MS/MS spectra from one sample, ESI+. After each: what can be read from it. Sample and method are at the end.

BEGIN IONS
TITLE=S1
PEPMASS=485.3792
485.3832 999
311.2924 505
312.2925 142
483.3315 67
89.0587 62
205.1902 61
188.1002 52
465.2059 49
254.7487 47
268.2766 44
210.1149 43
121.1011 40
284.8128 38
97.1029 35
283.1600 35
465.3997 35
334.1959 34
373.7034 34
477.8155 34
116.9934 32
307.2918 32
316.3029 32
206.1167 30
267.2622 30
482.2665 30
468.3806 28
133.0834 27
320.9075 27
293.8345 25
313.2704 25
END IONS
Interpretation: Tentative composition C26H54NaO6+. Another ion of the same compound would help confirm this. Observed at 8.0 min.

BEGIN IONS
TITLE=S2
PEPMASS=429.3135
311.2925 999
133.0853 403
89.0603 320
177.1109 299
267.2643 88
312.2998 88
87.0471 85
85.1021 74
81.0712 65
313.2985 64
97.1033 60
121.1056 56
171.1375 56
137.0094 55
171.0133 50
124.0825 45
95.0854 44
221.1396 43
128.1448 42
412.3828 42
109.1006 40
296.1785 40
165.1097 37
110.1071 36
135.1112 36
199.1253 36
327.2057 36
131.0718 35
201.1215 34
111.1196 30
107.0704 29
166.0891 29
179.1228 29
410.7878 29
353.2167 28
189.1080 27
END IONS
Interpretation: By mass alone: 89.0603 C4H9O2+, 85.1021 C6H13+. Observed at 8.0 min.

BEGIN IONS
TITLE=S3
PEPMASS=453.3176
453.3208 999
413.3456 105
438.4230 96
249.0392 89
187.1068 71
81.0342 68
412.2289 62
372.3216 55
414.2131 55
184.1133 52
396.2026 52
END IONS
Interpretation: Tentative composition C24H46NaO6+. A better scan would help confirm this. Observed at 8.1 min.

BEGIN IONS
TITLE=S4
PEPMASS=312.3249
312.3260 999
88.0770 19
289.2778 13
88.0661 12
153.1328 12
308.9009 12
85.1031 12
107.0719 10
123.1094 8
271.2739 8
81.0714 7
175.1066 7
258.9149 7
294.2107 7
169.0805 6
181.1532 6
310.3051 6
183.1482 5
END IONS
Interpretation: The ion is C20H42NO+. A better scan would help confirm this. Observed at 8.1 min.

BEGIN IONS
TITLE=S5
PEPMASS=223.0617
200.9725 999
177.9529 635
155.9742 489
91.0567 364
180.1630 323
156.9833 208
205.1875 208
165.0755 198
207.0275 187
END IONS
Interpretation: Reads as inorganic or metal-containing ion. Estimated probability 0.80. Observed at 8.1 min.

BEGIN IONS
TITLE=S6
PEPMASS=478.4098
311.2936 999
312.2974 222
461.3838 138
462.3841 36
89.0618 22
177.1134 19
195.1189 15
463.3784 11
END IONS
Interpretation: The ion is C26H56NO6+. Some main peaks are unassigned, so the spectrum may be mixed. Observed at 8.2 min.

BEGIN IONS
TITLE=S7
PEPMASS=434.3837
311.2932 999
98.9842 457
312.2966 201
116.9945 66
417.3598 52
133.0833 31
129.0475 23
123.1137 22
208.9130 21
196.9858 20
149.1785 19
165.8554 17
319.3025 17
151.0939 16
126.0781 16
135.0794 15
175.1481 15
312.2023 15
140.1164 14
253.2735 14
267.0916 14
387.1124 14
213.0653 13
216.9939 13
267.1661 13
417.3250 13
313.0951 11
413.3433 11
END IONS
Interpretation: The ion is C24H52NO5+. Some main peaks are unassigned, so the spectrum may be mixed. Observed at 8.2 min.

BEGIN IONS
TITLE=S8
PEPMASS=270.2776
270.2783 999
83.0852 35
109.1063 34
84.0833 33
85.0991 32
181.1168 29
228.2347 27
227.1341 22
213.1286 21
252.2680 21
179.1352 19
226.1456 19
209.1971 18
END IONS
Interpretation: The ion is C17H36NO+. A better scan would help confirm this. Observed at 8.2 min.

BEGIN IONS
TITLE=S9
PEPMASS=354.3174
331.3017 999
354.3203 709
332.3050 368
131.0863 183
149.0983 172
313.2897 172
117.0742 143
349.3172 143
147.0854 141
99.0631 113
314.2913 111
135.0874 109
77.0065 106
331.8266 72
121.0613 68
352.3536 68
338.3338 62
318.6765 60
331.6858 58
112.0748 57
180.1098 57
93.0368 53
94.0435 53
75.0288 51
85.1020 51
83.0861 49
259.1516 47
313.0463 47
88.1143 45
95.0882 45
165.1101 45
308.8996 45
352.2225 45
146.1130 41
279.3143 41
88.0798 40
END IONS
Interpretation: By mass alone: 131.0863 C10H11+, 85.1020 C6H13+. Observed at 8.3 min.

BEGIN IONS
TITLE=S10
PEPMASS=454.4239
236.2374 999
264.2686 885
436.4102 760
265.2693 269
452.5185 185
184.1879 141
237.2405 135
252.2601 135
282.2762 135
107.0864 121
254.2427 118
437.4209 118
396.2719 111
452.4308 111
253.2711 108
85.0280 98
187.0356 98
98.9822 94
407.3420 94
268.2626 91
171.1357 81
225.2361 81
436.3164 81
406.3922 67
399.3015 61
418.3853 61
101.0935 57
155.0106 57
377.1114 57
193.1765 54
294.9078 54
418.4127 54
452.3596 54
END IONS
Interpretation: The ion is C28H56NO3+. A better scan would help confirm this. Observed at 8.3 min.

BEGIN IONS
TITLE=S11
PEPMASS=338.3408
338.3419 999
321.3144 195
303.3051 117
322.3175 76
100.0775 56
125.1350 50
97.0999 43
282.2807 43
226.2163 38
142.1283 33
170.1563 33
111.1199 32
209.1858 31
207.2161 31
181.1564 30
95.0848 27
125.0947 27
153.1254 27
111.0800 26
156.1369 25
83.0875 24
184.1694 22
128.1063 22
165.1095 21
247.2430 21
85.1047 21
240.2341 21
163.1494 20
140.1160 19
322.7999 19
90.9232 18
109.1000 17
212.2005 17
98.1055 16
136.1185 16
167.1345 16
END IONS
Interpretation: The ion is C22H44NO+. Observed at 8.4 min.

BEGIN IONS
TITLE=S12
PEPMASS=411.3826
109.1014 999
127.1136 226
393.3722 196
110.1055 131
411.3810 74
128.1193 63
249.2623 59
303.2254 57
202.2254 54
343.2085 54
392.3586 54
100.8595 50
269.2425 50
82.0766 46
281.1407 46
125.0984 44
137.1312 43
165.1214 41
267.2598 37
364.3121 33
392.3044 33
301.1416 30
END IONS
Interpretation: The ion is C26H51O3+. A better scan would help confirm this. Estimated probability 0.97. Observed at 8.4 min.
Ranked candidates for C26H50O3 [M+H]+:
4-(oxolan-2-yl)butan-2-yl octadecanoate, CCCCCCCCCCCCCCCCCC(=O)OC(C)CCC1CCCO1: 13%
6-(oxiran-2-yl)hexyl octadecanoate, CCCCCCCCCCCCCCCCCC(=O)OCCCCCCC1CO1: 4%
something else: 83%
Annotated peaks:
109.1014 C8H13+
393.3722 C26H49O2+ loss of H2O
411.3810 C26H51O3+ precursor

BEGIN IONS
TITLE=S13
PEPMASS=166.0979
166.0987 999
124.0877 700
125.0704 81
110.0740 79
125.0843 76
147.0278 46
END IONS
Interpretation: Formula candidates: C8H12N3O+ (59% of fragment height). Neutral losses: C2H2O to 124.0877. Observed at 8.4 min.

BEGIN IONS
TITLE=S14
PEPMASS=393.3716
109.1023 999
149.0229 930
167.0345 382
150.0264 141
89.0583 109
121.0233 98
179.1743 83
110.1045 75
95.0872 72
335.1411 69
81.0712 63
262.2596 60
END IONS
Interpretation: Tentative composition C26H49O2+. A better scan would help confirm this. Some main peaks are unassigned, so the spectrum may be mixed. Observed at 8.4 min.

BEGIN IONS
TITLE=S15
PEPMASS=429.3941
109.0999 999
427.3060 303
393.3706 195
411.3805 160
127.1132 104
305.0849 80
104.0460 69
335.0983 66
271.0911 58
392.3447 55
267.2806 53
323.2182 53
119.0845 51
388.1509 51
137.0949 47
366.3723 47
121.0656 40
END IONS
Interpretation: The ion is C26H53O4+. A better scan would help confirm this. Observed at 8.4 min.

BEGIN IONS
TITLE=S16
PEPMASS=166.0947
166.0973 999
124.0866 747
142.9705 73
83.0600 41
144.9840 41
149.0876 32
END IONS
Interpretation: Likely formula C8H11N3O ([M+H]+, ion C8H12N3O+). Estimated probability 0.83. Observed at 8.5 min.
Annotated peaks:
83.0600 C4H7N2+ loss of C4H5NO
124.0866 C6H10N3+ loss of C2H2O
166.0973 C8H12N3O+ precursor

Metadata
Source: Homo sapiens
MS platform: maXis
Study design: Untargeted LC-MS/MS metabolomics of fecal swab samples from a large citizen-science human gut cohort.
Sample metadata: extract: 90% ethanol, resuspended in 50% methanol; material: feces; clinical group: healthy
Study: AmericanGut3K dataset
